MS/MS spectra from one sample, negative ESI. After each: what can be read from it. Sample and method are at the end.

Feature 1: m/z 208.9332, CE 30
154.9460	401
172.9565	999	C7H3Cl2O-
200.6270	433
ID: Likely formula C7H5Cl3O ([M-H]-, ion C7H4Cl3O-). A better scan would help confirm this. (p = 0.80). Retention 1.2 min.

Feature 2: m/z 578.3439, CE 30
78.9574	35
224.0678	98	C7H15NO5P-
279.2315	999	C18H31O2-
504.3074	527	C25H47NO7P-
ID: Likely the lipid LPC 18:2 (C26H50NO7P, [M+CH3COO]-). (p = 0.74). Retention 1.2 min.

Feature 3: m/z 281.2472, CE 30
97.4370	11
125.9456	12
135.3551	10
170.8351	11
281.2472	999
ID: Best ion formula, uncertain: C18H33O2-. A better scan would help confirm this. Retention 1.2 min.

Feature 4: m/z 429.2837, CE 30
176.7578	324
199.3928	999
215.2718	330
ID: Best ion formula, uncertain: C23H41O7-. A better scan would help confirm this. Much of the strong signal is not assigned to this ion. Retention 1.2 min.

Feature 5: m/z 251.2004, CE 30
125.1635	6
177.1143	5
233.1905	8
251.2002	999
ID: Likely formula C16H28O2 ([M-H]-, ion C16H27O2-). Retention 1.3 min.

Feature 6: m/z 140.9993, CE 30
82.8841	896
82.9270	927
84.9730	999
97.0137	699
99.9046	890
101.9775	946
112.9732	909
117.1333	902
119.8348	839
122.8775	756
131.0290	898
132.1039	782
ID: Likely inorganic or metal-containing ion. (p = 0.65) The spectrum may be mixed. Retention 1.3 min.

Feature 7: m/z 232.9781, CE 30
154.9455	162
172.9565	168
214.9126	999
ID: Likely inorganic or metal-containing ion. (p = 0.80) The spectrum may be mixed. Retention 1.3 min.

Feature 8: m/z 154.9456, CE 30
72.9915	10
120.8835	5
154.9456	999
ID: Best ion formula, uncertain: C7HCl2-. May be an in-source fragment. Retention 1.3 min.

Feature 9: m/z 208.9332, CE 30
72.3512	200
86.3794	225
106.2834	147
126.1724	194
148.2055	188
154.9453	673
172.9560	999	C7H3Cl2O-
201.2723	266
ID: Likely formula C7H5Cl3O ([M-H]-, ion C7H4Cl3O-). A better scan would help confirm this. (p = 0.84). Retention 1.3 min.

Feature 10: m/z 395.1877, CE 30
197.1101	65
299.2001	999	C20H27O2-
ID: Best ion formula, uncertain: C21H31O5S-. (p = 0.64). Retention 1.4 min.
Structure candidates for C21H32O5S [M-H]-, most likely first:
CCCCCc1cc(O)c(CC=C(C)CCC=C(C)C)c(O)c1S(=O)(=O)O (11%)
other (89%)

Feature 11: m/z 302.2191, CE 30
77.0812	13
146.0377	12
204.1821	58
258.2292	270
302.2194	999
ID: The ion is C20H29O2-. What was isolated is the M+1 isotope of that ion. Retention 1.4 min.

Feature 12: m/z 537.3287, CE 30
152.9921	36
203.1176	41	C12H15N2O-
203.1359	58
224.0686	64
251.8595	41
255.2318	999	C16H31O2-
285.2943	46
480.3067	691	C23H47NO7P-
ID: Likely formula C25H51N2O8P ([M-H]-, ion C25H50N2O8P-). (p = 0.83). Retention 1.4 min.
Structure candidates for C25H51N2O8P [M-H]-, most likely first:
CCCCCCCCCCCCCCCC(=O)OCC(COP(=O)(O)OCCN(C)C)OC(=O)NC (in silico) (15%)
other (85%)

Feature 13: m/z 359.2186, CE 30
277.2159	999	C18H29O2-
359.2187	131	C22H31O4- precursor
ID: Best ion formula, uncertain: C22H31O4-. Another ion of the same compound would help confirm this. (p = 0.57). Retention 1.4 min.

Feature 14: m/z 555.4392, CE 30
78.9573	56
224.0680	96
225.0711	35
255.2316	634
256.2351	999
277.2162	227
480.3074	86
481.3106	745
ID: The ion is C36H59O4-. Another ion of the same compound would help confirm this. Much of the strong signal is not assigned to this ion. The spectrum may be mixed. Retention 1.5 min.

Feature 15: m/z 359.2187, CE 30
277.2159	999	C18H29O2-
359.2191	147	C22H31O4- precursor
ID: Best ion formula, uncertain: C22H31O4-. Another ion of the same compound would help confirm this. (p = 0.57). Retention 1.5 min.

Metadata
Organism or sample type: Homo sapiens
Instrument: Thermo Q Exactive Plus Orbitrap
Preparation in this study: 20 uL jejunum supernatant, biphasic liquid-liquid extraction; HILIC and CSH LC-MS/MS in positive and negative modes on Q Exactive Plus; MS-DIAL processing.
Time: time point 8
Material: jejunum lumen supernatant
Method: CSH, negative mode
Sample: factor: Time point 8
Study: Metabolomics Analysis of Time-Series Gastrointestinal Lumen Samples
